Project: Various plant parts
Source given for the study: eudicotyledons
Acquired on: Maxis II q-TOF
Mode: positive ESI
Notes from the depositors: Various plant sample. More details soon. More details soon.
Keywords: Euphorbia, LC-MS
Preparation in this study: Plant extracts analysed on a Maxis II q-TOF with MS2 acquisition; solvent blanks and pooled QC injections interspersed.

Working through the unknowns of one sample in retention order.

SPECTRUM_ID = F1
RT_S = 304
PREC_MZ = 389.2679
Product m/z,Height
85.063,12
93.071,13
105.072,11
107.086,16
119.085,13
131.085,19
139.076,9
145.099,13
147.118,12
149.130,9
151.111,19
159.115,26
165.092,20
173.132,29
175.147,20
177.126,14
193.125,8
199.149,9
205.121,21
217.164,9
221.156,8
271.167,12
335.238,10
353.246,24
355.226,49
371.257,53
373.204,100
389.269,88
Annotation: Likely formula C24H36O4 ([M+H]+, ion C24H37O4+).

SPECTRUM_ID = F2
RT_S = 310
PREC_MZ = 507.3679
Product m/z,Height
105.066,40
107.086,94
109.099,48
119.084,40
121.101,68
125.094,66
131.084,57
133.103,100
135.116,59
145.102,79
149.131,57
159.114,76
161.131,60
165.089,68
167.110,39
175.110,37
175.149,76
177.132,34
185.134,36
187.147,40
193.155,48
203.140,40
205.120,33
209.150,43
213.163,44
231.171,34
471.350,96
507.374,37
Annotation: Ion formula C30H51O6+; adduct and structure open.

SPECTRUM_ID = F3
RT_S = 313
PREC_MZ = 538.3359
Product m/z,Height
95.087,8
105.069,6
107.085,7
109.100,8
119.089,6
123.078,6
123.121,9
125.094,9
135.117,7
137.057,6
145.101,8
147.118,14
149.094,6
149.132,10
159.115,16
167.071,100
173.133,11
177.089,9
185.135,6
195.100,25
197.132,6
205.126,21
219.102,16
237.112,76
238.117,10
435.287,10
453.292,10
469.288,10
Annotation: Low-mass fragments fit 173.133 C13H17+, 167.071 C9H11O3+, 145.101 C11H13+, 107.085 C8H11+, 105.069 C8H9+.

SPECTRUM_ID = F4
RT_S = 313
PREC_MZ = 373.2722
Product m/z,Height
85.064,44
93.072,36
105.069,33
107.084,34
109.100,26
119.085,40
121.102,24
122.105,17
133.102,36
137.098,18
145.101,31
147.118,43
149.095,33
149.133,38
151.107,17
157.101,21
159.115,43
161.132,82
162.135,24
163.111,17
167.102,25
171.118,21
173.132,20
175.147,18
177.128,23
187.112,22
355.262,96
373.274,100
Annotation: Best ion formula, uncertain: C24H37O3+.

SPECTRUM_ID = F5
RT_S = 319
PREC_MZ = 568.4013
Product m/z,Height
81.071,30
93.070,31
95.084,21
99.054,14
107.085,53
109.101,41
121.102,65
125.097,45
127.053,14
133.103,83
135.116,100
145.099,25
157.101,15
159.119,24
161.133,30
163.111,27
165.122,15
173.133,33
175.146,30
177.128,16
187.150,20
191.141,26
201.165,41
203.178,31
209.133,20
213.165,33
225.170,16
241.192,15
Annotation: Low-mass fragments fit 157.101 C12H13+, 109.101 C8H13+, 107.085 C8H11+, 93.070 C7H9+.

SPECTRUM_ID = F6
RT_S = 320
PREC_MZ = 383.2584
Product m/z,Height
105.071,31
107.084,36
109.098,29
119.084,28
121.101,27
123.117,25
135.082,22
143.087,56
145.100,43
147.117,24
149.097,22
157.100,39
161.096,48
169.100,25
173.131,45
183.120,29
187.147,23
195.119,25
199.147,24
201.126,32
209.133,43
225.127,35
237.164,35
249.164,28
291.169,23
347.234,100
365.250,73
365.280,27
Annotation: Best ion formula, uncertain: C25H35O3+.

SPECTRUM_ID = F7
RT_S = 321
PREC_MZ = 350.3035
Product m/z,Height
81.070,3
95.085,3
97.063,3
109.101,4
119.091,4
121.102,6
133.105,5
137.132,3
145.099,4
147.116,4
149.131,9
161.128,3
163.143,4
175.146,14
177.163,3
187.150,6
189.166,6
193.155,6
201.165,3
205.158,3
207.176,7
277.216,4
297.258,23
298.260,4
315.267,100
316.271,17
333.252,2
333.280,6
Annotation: Tentative formulas, best first: C22H40NO2+, score 0.49. Precursor loses H2O + NH3 to 315.267.

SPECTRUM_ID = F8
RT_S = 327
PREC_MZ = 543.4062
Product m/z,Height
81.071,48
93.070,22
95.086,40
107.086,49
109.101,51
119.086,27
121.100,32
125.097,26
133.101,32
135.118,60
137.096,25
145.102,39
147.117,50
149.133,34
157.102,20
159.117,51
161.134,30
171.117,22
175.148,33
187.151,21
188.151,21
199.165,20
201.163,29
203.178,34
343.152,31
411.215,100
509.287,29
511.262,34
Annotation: Low-mass fragments fit 171.117 C13H15+, 137.096 C9H13O+, 119.086 C9H11+, 109.101 C8H13+, 107.086 C8H11+, 93.070 C7H9+.

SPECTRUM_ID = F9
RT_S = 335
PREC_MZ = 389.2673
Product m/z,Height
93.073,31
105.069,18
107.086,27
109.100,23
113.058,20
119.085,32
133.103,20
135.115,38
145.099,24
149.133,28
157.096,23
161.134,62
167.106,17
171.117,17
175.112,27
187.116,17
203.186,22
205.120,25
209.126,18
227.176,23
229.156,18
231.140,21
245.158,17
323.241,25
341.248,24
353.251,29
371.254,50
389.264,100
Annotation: Low-mass fragments fit 171.117 C13H15+, 119.085 C9H11+, 107.086 C8H11+, 105.069 C8H9+.

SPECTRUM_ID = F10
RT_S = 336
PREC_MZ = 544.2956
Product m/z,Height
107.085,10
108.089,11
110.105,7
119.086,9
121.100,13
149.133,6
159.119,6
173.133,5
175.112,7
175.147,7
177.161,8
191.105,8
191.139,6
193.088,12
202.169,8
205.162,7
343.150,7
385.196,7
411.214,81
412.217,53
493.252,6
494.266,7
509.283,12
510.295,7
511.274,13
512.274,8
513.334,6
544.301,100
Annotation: Low-mass fragments fit 119.086 C9H11+, 107.085 C8H11+.

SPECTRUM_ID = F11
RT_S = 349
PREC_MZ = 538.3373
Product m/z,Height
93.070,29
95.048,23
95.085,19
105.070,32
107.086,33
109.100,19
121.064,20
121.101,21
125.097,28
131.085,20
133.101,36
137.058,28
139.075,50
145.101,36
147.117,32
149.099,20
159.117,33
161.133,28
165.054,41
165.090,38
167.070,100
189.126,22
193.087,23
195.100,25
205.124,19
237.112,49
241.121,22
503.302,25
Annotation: Best ion formula, uncertain: C29H48NO8+. (p = 0.87).
Annotated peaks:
m/z 93.070 C7H9+
m/z 95.048 C6H7O+
m/z 95.085 C7H11+
m/z 105.070 C8H9+
m/z 107.086 C8H11+
m/z 125.097 C8H13O+
m/z 131.085 C10H11+
m/z 139.075 C8H11O2+
m/z 145.101 C11H13+
m/z 165.054 C9H9O3+
m/z 165.090 C10H13O2+
m/z 167.070 C9H11O3+
m/z 237.112 C13H17O4+
m/z 503.302 C29H43O7+ (H2O + NH3 lost)

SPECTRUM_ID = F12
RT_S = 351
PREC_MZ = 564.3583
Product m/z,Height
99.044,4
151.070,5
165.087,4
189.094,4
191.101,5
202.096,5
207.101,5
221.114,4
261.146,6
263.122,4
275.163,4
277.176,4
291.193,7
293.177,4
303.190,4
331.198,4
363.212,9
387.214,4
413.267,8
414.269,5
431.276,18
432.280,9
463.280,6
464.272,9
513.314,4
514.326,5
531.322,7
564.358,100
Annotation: Low-mass fragments fit 99.044 C5H7O2+.

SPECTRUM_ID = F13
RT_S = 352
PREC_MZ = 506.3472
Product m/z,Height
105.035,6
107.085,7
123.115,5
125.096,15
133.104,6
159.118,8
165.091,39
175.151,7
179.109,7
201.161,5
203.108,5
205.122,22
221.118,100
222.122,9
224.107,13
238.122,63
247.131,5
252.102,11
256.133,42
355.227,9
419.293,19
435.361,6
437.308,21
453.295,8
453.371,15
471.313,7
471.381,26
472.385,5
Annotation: Best ion formula, uncertain: C29H48NO6+. (p = 0.81).
Annotated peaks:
m/z 107.085 C8H11+
m/z 125.096 C8H13O+
m/z 165.091 C10H13O2+
m/z 205.122 C13H17O2+
m/z 221.118 C13H17O3+
m/z 224.107 C15H14NO+
m/z 238.122 C16H16NO+
m/z 252.102 C16H14NO2+
m/z 256.133 C16H18NO2+

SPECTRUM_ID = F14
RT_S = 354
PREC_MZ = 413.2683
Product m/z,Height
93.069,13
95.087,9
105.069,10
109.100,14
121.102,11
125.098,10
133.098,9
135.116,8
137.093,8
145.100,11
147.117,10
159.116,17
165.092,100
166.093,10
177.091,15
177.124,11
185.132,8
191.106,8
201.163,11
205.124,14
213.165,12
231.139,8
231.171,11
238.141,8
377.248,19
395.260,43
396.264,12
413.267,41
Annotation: Best ion formula, uncertain: C26H37O4+.

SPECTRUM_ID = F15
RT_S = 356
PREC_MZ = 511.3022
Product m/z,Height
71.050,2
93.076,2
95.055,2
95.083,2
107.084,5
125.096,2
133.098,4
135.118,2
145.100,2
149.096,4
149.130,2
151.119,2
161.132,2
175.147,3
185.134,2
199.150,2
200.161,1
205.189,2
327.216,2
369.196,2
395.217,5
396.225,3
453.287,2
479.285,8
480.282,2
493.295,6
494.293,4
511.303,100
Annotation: Best ion formula, uncertain: C29H44NaO6+.

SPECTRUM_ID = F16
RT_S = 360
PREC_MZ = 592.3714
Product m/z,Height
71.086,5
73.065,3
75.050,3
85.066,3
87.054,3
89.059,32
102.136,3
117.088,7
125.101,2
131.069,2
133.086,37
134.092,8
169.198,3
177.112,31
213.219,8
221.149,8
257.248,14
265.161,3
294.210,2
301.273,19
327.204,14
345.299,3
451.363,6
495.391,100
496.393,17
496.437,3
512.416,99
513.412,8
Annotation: [M+NH4]+ of C26H54O11S; a weak lead is CCCCCCCCCCCCOCCOCCOCCOCCOCCOCCOCCOS(=O)(=O)O or something close to it. (p = 0.55).
Structure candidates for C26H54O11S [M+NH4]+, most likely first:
CCCCCCCCCCCCOCCOCCOCCOCCOCCOCCOCCOS(=O)(=O)O, p=0.55
none of these, p=0.45
Annotated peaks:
m/z 71.086 C5H11+
m/z 89.059 C4H9O2+
m/z 177.112 C8H17O4+
m/z 257.248 C16H33O2+
m/z 301.273 C18H37O3+
m/z 451.363 C24H51O7+
m/z 495.391 C26H55O8+ (H3NO3S lost)

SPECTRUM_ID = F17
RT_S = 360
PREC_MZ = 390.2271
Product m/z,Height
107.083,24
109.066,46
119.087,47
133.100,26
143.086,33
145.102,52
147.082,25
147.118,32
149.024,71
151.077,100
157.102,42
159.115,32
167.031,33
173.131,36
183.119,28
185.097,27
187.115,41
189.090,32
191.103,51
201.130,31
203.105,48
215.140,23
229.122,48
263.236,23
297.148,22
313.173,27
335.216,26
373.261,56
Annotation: Best ion formula, uncertain: C22H32NO5+.

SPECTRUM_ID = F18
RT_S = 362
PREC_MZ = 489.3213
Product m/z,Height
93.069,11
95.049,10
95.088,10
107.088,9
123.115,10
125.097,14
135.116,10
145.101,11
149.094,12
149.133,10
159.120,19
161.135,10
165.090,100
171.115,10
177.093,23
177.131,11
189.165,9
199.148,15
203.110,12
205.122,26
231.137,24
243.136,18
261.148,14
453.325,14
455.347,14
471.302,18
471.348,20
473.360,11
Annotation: Best ion formula, uncertain: C29H45O6+. (p = 0.84).
Annotated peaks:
m/z 93.069 C7H9+
m/z 95.049 C6H7O+
m/z 125.097 C8H13O+
m/z 145.101 C11H13+
m/z 165.090 C10H13O2+
m/z 199.148 C15H19+
m/z 205.122 C13H17O2+
m/z 231.137 C15H19O2+
m/z 261.148 C16H21O3+

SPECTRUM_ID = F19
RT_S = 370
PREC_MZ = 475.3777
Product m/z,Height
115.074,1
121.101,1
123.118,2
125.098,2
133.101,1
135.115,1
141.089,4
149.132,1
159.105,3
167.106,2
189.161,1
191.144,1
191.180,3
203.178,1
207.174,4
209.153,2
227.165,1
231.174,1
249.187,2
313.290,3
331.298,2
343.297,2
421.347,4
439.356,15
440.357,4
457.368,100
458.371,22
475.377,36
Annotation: Likely formula C30H50O4 ([M+H]+, ion C30H51O4+). (p = 0.86).
Annotated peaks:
m/z 207.174 C14H23O+
m/z 439.356 C30H47O2+ (2 H2O lost)
m/z 457.368 C30H49O3+ (H2O lost)
m/z 475.377 precursor
